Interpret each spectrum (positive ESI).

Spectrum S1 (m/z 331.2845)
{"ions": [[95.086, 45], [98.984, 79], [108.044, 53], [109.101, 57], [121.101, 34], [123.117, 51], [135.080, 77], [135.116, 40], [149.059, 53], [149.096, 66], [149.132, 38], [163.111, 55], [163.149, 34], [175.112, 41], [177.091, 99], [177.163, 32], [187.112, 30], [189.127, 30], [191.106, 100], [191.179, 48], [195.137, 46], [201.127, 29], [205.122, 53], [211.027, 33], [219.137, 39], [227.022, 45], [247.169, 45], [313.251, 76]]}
Ion C19H39O4+, likely [M+H]+ of C19H38O4; structure open. RT 24.8 min.

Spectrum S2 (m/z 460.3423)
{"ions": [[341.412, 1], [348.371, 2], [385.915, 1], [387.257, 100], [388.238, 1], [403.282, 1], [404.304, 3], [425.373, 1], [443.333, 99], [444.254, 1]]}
Tentative composition C28H46NO4+. A better scan would help confirm this. RT 24.8 min.

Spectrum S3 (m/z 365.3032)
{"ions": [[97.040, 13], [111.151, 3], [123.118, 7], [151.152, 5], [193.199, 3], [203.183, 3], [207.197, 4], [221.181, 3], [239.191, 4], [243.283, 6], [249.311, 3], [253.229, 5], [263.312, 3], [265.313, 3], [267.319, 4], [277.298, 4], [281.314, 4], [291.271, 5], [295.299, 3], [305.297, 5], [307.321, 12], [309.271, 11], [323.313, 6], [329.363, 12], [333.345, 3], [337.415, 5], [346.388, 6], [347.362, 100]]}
Tentative composition C23H41O3+. A better scan would help confirm this. RT 25.1 min.

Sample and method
Source: Homo sapiens
MS platform: LTQ Orbitrap Velos
Method: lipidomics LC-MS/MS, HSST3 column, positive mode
Treatment: icMERS-CoV infection
Material: primary lung fibroblasts
Time: 36 h
Data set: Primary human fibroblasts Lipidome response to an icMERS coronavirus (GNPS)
